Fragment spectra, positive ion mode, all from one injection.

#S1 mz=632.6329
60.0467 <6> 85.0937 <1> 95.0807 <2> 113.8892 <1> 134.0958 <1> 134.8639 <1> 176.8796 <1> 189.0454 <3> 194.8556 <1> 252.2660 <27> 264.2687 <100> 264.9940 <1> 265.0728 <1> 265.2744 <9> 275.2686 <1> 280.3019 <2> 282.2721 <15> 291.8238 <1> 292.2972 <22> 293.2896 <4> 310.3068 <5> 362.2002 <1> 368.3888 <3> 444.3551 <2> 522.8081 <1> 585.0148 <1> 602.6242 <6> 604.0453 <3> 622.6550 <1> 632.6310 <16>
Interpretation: Tentative composition C42H82NO2+. Another ion of the same compound would help confirm this. RT 506 s.

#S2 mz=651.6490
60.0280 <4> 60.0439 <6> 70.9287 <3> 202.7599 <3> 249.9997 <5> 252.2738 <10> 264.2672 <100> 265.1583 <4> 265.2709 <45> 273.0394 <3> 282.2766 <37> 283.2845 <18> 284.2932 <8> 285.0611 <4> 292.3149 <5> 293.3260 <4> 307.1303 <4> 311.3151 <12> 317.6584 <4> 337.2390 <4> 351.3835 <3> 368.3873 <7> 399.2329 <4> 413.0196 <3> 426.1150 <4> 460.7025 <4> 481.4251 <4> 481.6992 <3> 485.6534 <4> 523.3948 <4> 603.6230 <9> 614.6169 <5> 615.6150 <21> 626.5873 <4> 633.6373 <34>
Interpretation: A weak lead: Cer 42:1;O2, C42H83NO3, [M+H]+. The selected precursor is its M+1 isotope peak. Confidence 0.68. RT 511 s.

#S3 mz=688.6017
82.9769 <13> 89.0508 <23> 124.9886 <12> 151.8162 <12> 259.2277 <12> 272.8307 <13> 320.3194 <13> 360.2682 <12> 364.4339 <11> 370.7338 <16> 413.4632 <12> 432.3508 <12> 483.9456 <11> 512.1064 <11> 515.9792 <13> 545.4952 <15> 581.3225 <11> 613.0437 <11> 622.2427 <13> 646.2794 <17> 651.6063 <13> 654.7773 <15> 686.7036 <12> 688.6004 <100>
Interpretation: Tentative composition C42H83KNO3+. Another ion of the same compound would help confirm this. RT 509 s.

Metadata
Study design: Weanling rodents were fed a zinc-deficient, zinc-sufficient control, or zinc-replenished diet, and esophageal epithelium metabolites were profiled. The study asks how zinc status changes esophagus metabolites. This run is a pooled quality control injection.
This injection: method: Q-TOF LC-MS/MS positive mode; run type: pooled QC
Dataset: Metabolomics Workbench ST000330 - GNPS - Effects of Zinc on GI tract metabolites (Part 1: Esophagus)
Tags: Metabolomics Workbench, ST000330, Metabolomics
MassIVE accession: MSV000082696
